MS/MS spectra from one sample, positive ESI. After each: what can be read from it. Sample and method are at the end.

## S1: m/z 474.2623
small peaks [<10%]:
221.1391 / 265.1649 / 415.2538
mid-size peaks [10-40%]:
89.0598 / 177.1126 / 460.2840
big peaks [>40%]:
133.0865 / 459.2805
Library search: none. Formula: undetermined. Fragments with one fitting formula: 133.0865 C6H13O3+, 89.0598 C4H9O2+. Observed at 2.7 min.

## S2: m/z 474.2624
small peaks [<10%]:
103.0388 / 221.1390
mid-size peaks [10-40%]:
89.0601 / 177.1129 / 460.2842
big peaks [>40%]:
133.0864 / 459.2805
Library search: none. Formula: undetermined. Fragments with one fitting formula: 133.0864 C6H13O3+, 89.0601 C4H9O2+. Observed at 2.7 min.

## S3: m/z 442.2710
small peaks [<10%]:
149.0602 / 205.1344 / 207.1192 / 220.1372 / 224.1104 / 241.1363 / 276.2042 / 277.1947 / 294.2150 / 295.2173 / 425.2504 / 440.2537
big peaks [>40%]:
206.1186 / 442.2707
Ion C25H36N3O4+, likely [M+H]+ of C25H35N3O4; structure open. Confidence 0.83. Observed at 2.7 min.
Candidates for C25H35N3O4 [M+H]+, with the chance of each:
- NCCCCN(CCCNC(=O)CCc1ccc(O)cc1)C(=O)CCc1ccc(O)cc1 (in silico) 11%
- O=C(CCc1ccc(O)cc1)NCCCCNCCCNC(=O)CCc1ccc(O)cc1 (in silico) 5%
- not listed 84%

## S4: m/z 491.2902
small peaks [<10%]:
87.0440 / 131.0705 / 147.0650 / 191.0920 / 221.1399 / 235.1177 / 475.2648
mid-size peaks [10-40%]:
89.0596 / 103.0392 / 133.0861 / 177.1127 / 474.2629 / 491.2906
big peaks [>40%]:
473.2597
Tentative composition C28H44O5P+. This spectrum alone may not be enough to confirm it. Observed at 2.7 min.

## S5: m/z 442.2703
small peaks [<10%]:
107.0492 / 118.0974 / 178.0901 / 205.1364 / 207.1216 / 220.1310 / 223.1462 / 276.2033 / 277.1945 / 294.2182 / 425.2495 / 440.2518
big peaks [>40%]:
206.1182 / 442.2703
Tentative composition C25H36N3O4+. A better scan would help confirm this. Confidence 0.82. Observed at 2.7 min.

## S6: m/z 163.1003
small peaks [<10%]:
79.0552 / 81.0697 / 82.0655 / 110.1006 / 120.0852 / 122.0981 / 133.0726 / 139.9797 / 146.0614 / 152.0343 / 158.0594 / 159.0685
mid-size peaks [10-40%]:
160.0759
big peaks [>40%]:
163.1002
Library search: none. Formula: undetermined. Observed at 2.7 min.

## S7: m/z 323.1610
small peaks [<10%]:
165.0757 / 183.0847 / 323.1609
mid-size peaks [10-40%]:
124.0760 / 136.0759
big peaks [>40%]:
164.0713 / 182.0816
Tentative composition C16H23N2O5+. Confidence 0.51. Observed at 2.8 min.

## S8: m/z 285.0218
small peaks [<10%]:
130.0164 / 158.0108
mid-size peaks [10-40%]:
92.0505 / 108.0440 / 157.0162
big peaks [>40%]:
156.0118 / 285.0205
Likely Sulfachloropyridazine, Nc1ccc(S(=O)(=O)Nc2ccc(Cl)nn2)cc1 (C10H9ClN4O2S, [M+H]+). Confidence 0.89. Observed at 2.8 min.
Candidates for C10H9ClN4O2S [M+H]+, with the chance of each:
- Sulfachloropyridazine, Nc1ccc(S(=O)(=O)Nc2ccc(Cl)nn2)cc1 89%
- Sulfaclozine, Nc1ccc(S(=O)(=O)Nc2cncc(Cl)n2)cc1 4%
- not listed 7%

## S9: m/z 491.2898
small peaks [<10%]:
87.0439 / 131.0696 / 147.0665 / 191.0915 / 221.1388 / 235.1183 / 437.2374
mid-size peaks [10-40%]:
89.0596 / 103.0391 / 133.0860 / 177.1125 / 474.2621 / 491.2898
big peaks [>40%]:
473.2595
Tentative composition C28H44O5P+. This spectrum alone may not be enough to confirm it. Observed at 2.8 min.

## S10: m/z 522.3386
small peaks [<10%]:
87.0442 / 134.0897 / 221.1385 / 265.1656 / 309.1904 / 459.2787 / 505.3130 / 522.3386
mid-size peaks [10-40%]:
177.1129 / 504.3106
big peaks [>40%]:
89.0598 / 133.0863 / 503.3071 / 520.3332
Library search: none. Formula: undetermined. Fragments with one fitting formula: 133.0863 C6H13O3+, 89.0598 C4H9O2+. Observed at 2.8 min.

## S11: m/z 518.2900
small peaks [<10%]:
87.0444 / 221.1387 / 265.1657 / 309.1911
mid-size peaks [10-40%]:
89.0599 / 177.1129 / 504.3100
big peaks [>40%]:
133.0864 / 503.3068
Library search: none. Formula: undetermined. Fragments with one fitting formula: 133.0864 C6H13O3+, 89.0599 C4H9O2+. Observed at 2.8 min.

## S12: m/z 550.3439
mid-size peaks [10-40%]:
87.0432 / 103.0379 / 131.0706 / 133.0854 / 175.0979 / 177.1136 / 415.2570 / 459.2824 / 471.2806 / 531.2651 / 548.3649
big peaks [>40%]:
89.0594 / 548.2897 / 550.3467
Tentative composition C23H52NO13+. Confidence 0.80. Observed at 2.8 min.

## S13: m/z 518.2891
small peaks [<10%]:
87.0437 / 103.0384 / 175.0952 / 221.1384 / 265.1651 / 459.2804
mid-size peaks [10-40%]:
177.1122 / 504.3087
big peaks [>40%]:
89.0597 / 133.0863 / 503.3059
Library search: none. Formula: undetermined. Fragments with one fitting formula: 103.0384 C4H7O3+, 89.0597 C4H9O2+. Observed at 2.8 min.

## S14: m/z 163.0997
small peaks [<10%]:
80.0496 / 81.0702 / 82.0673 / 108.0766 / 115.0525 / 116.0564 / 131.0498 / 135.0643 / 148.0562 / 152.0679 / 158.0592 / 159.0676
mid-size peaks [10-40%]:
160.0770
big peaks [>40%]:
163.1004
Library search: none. Formula: undetermined. Fragments with one fitting formula: 80.0496 C5H6N+. Observed at 2.9 min.

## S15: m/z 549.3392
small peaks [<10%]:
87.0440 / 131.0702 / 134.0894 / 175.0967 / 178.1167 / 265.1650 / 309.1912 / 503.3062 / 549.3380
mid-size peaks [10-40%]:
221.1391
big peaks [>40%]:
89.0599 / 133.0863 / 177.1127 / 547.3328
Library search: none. Formula: undetermined. Fragments with one fitting formula: 133.0863 C6H13O3+, 89.0599 C4H9O2+, 87.0440 C4H7O2+. Observed at 2.9 min.

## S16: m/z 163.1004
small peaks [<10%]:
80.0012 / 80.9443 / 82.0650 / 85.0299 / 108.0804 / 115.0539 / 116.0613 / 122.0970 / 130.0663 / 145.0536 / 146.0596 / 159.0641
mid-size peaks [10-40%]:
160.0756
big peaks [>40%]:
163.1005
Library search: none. Formula: undetermined. Fragments with one fitting formula: 122.0970 C8H12N+, 108.0804 C7H10N+. Observed at 2.9 min.

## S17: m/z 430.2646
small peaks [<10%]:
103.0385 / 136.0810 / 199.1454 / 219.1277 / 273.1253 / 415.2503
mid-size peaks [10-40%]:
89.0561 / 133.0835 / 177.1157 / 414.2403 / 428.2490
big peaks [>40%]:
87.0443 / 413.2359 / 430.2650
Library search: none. Formula: undetermined. Fragments with one fitting formula: 103.0385 C4H7O3+, 87.0443 C4H7O2+. Observed at 2.9 min.

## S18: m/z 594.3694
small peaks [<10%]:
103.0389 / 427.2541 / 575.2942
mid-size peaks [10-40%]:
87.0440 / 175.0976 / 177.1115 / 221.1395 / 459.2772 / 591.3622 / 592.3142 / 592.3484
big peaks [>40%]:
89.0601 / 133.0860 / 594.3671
Ion C25H56NO14+, likely [M+NH4]+ of C25H52O14; structure open. Confidence 0.90. Observed at 2.9 min.

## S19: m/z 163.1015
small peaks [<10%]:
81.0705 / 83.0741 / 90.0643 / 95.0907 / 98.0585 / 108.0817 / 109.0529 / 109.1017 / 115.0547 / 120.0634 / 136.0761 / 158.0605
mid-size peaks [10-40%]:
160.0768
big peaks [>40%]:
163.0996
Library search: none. Formula: undetermined. Fragments with one fitting formula: 136.0761 C8H10NO+, 109.1017 C8H13+, 108.0817 C7H10N+. Observed at 2.9 min.

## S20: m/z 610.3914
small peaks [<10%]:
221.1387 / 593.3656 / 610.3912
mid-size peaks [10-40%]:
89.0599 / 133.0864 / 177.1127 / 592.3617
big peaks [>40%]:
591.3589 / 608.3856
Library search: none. Formula: undetermined. Fragments with one fitting formula: 133.0864 C6H13O3+, 89.0599 C4H9O2+. Observed at 2.9 min.

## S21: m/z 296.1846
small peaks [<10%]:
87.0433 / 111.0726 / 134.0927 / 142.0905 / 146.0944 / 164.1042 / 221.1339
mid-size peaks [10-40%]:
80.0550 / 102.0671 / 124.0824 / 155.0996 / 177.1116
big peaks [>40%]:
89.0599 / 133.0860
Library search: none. Tentative formulas, best first: C16H26NO4+ (score 0.23, explains 54%). Fragments with one fitting formula: 89.0599 C4H9O2+. Observed at 2.9 min.

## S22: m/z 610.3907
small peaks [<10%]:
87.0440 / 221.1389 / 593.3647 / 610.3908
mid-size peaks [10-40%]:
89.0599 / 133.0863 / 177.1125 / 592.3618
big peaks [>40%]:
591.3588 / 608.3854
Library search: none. Formula: undetermined. Fragments with one fitting formula: 133.0863 C6H13O3+, 89.0599 C4H9O2+. Observed at 2.9 min.

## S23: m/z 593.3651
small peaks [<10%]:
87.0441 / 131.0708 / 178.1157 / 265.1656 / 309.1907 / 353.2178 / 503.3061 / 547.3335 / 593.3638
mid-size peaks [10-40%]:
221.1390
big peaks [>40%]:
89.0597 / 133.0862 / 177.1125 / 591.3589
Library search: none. Formula: undetermined. Fragments with one fitting formula: 89.0597 C4H9O2+, 87.0441 C4H7O2+. Observed at 2.9 min.

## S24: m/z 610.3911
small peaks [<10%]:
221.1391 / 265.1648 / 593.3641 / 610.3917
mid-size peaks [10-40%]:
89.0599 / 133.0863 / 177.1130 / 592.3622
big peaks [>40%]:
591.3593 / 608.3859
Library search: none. Formula: undetermined. Fragments with one fitting formula: 133.0863 C6H13O3+, 89.0599 C4H9O2+. Observed at 3.0 min.

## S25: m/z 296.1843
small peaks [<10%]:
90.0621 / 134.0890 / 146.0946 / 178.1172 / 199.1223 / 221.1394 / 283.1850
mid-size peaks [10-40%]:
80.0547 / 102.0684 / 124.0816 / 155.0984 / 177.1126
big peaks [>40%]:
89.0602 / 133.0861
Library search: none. Tentative formulas, best first: C16H26NO4+ (score 0.22, explains 53%). Fragments with one fitting formula: 89.0602 C4H9O2+. Observed at 3.0 min.

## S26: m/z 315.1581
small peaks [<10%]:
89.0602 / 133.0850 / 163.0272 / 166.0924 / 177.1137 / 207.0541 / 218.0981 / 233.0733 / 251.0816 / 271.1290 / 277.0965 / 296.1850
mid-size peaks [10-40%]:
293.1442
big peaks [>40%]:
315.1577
Tentative composition C19H23O4+. A better scan would help confirm this. Observed at 3.0 min.

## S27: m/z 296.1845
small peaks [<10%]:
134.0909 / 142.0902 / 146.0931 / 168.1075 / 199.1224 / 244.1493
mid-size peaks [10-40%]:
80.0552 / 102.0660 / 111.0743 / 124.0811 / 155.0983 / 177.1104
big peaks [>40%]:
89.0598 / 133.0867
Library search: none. Formula: undetermined. Fragments with one fitting formula: 133.0867 C6H13O3+, 102.0660 C3H8N3O+, 89.0598 C4H9O2+. Observed at 3.0 min.

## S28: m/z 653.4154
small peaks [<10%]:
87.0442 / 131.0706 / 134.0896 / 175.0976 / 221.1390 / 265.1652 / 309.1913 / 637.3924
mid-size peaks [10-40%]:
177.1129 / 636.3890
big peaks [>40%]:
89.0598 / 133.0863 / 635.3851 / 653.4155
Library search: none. Formula: undetermined. Fragments with one fitting formula: 133.0863 C6H13O3+, 89.0598 C4H9O2+, 87.0442 C4H7O2+. Observed at 3.0 min.

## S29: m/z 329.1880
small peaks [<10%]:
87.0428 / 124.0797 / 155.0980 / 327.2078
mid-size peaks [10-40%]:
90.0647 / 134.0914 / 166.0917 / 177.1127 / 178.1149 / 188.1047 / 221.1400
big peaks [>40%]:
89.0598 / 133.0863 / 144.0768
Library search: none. Formula: undetermined. Fragments with one fitting formula: 133.0863 C6H13O3+, 89.0598 C4H9O2+. Observed at 3.0 min.

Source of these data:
Organism: Homo sapiens
MS platform: maXis impact HD
Material: stool (fecal swab)
Method: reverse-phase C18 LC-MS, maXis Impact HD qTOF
Extract: 90% ethanol-water
Project: American Gut Phase 1 - Metabolomics
Keywords: human, stool, fecal, metabolome
